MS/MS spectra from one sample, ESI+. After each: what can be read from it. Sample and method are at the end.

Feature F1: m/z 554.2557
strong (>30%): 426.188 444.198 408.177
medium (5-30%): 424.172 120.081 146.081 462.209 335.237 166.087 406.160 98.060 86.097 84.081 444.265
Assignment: By mass alone: 146.081 C6H12NO3+, 120.081 C8H10N+, 98.060 C5H8NO+, 86.097 C5H12N+, 84.081 C5H10N+. Observed at 506 s.

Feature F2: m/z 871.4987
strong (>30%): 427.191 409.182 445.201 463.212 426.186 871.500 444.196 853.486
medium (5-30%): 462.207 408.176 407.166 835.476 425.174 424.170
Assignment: Precursor loses H2O to 853.486, 2 H2O to 835.476. Observed at 509 s.

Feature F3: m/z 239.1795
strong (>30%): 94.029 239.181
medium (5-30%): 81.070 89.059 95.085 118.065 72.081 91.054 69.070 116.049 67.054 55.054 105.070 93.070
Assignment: Best ion formula, uncertain: C18H23+. This spectrum alone may not be enough to confirm it. Observed at 510 s.

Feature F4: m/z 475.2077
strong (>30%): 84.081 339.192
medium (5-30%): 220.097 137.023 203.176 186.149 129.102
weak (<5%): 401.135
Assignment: Formula candidates: C24H31N2O8+ (100% of fragment height). Assuming C24H31N2O8+: fragments: 339.192 C17H27N2O5+, 220.097 C12H14NO3+, 84.081 C5H10N+. Observed at 511 s.

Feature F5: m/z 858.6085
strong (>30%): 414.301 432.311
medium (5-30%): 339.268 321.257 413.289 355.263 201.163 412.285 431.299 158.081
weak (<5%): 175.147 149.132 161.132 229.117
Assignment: Best ion formula, uncertain: C50H84NO10+. Another ion of the same compound would help confirm this. Observed at 511 s.

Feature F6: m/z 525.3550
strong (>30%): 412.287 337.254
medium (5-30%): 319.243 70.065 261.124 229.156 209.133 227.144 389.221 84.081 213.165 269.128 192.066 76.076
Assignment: Main product ions: 269.128 C16H17N2O2+, 261.124 C14H17N2O3+, 213.165 C16H21+, 209.133 C16H17+, 84.081 C5H10N+, 70.065 C4H8N+. Best ion formula, uncertain: C28H49N2O7+. Observed at 514 s.

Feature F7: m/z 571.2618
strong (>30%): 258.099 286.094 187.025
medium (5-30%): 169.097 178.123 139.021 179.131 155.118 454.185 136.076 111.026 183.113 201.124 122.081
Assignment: By mass alone: 169.097 C8H13N2O2+, 155.118 C8H15N2O+, 136.076 C8H10NO+, 122.081 C4H12NO3+. Observed at 515 s.

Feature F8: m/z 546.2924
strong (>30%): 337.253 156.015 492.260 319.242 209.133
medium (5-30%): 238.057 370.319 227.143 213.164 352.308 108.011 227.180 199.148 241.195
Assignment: Precursor loses 3 H2O to 492.260. Observed at 517 s.

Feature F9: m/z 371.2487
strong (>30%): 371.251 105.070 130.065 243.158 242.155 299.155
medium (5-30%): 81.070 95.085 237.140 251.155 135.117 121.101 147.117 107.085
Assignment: By mass alone: 135.117 C10H15+, 130.065 C9H8N+, 105.070 C8H9+, 95.085 C7H11+, 81.070 C6H9+. Commonly read as 130.065 (indole methylene), though other structures fit. Observed at 517 s.

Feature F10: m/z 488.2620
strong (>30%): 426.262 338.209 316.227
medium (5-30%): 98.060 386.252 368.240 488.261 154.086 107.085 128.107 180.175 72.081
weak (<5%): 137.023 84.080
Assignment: Fragments: 426.262 C24H37NNaO4+, 368.240 C18H35NNaO5+, 338.209 C20H29NNaO2+, 316.227 C20H30NO2+, 154.086 C8H12NO2+, 98.060 C5H8NO+. Best ion formula, uncertain: C25H39NNaO7+. Observed at 520 s.

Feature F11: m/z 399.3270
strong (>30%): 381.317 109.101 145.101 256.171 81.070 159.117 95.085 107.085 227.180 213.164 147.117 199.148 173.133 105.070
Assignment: Precursor loses H2O to 381.317. Peaks explained: 159.117 C12H15+, 145.101 C11H13+, 109.101 C8H13+, 81.070 C6H9+. Composition C27H43O2+; not identified further. Likely class: Steroids and steroid derivatives. Observed at 521 s.

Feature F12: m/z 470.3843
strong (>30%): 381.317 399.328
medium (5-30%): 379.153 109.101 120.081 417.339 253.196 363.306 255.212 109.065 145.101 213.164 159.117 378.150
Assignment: Peaks explained: 253.196 C19H25+, 109.101 C8H13+, 109.065 C7H9O+. Composition C27H52NO5+; not identified further. Observed at 524 s.

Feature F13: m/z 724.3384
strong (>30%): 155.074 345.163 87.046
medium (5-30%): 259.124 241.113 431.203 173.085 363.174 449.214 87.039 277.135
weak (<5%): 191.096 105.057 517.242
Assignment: Composition C32H54NO17+; not identified further. Likely class: Carboxylic acids and derivatives. A better scan would help confirm this. Observed at 527 s.

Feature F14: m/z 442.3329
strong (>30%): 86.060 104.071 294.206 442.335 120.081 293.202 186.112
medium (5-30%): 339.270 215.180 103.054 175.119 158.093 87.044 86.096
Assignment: Peaks explained: 294.206 C17H28NO3+, 120.081 C8H10N+, 104.071 C4H10NO2+, 86.060 C4H8NO+. Best ion formula, uncertain: C28H44NO3+. Observed at 532 s.

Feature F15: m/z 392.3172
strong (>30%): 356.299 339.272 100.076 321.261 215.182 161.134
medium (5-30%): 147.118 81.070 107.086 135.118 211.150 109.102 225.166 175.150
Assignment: By mass alone: 107.086 C8H11+, 100.076 C5H10NO+, 81.070 C6H9+. Observed at 532 s.

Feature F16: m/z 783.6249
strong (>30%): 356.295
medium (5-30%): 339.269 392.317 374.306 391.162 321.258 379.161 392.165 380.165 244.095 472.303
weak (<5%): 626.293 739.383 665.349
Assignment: Best ion formula, uncertain: C48H83N2O6+. Another ion of the same compound would help confirm this. Observed at 532 s.

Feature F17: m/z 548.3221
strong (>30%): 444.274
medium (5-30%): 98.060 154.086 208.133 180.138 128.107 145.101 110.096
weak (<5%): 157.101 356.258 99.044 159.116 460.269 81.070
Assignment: Fragments: 444.274 C26H38NO5+, 208.133 C12H18NO2+, 154.086 C8H12NO2+, 98.060 C5H8NO+. Best ion formula, uncertain: C30H46NO8+. Observed at 533 s.

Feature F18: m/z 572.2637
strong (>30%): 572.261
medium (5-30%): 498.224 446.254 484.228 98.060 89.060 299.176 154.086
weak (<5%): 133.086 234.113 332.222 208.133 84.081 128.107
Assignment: By mass alone: 154.086 C8H12NO2+, 133.086 C6H13O3+, 98.060 C5H8NO+, 89.060 C4H9O2+, 84.081 C5H10N+. Commonly read as 133.086 (polyethylene glycol unit), 89.060 (polyethylene glycol unit), 84.081 (lysine or pipecolate immonium), though other structures fit. Observed at 534 s.

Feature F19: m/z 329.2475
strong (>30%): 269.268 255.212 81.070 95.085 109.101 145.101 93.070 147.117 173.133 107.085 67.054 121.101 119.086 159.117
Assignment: Fragment formulas: 255.212 C19H27+, 145.101 C11H13+, 109.101 C8H13+, 95.085 C7H11+, 93.070 C7H9+, 81.070 C6H9+. Best ion formula, uncertain: C22H33O2+. Observed at 535 s.

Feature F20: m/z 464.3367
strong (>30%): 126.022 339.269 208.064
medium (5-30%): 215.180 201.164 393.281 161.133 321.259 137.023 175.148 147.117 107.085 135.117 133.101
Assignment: Fragment formulas: 339.269 C24H35O+, 215.180 C16H23+, 201.164 C15H21+, 161.133 C12H17+. Best ion formula, uncertain: C27H46NO5+. Observed at 535 s.

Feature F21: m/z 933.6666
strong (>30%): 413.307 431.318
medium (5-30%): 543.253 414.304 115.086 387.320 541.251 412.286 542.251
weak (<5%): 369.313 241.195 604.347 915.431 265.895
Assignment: Composition C54H93O12+; not identified further. Another ion of the same compound would help confirm this. Observed at 536 s.

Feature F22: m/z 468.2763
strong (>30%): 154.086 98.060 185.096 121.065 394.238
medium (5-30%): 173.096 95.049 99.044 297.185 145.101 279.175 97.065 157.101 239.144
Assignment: By mass alone: 154.086 C8H12NO2+, 121.065 C8H9O+, 99.044 C5H7O2+, 98.060 C5H8NO+, 95.049 C6H7O+. Formula candidates: C28H38NO5+ (100% of fragment height). Observed at 536 s.

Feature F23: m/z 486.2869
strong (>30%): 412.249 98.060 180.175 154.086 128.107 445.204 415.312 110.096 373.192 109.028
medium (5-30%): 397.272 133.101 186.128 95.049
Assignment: Best ion formula, uncertain: C28H40NO6+. Observed at 537 s.
Structure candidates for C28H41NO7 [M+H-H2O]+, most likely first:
  CC(=O)OC(C)C=CC(=O)NC1CC(C)C(CC=C(C)C=CC2OC3(CC3)CC3(CO3)C2O)OC1C, p=21%
  none of these, p=79%

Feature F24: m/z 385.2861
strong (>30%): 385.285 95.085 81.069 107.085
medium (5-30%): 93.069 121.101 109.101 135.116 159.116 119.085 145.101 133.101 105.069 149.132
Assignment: By mass alone: 121.101 C9H13+, 107.085 C8H11+, 95.085 C7H11+, 93.069 C7H9+, 81.069 C6H9+. Formula candidates: C24H37N2O2+ (68% of fragment height). Observed at 538 s.

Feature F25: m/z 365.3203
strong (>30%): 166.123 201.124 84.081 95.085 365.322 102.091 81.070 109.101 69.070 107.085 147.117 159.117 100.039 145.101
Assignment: By mass alone: 109.101 C8H13+, 102.091 C5H12NO+, 95.085 C7H11+, 84.081 C5H10N+, 81.070 C6H9+. Commonly read as 84.081 (lysine or pipecolate immonium), though other structures fit. Observed at 540 s.

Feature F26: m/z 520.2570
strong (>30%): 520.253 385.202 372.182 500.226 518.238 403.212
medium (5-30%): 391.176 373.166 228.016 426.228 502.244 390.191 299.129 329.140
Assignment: Unassigned. Observed at 541 s.

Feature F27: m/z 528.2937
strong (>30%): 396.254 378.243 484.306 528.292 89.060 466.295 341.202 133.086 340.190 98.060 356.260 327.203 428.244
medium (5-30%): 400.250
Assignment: By mass alone: 133.086 C6H13O3+, 98.060 C5H8NO+, 89.060 C4H9O2+. Commonly read as 133.086 (polyethylene glycol unit), 89.060 (polyethylene glycol unit), though other structures fit. Observed at 542 s.

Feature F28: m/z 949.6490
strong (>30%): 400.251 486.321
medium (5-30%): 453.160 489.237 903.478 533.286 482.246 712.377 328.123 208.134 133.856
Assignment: Best ion formula, uncertain: C54H90N2NaO10+. Another ion of the same compound would help confirm this. Observed at 543 s.

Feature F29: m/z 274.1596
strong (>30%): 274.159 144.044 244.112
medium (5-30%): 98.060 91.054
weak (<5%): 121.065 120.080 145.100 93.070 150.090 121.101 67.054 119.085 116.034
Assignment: By mass alone: 93.070 C7H9+, 91.054 C7H7+. Observed at 543 s.

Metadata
Organism or sample type: Burkholderia
Mass spectrometer: Orbitrap ID-X
Extract: butanol
Medium: 2S4G
Method: Orbitrap ID-X LC-MS/MS
Study: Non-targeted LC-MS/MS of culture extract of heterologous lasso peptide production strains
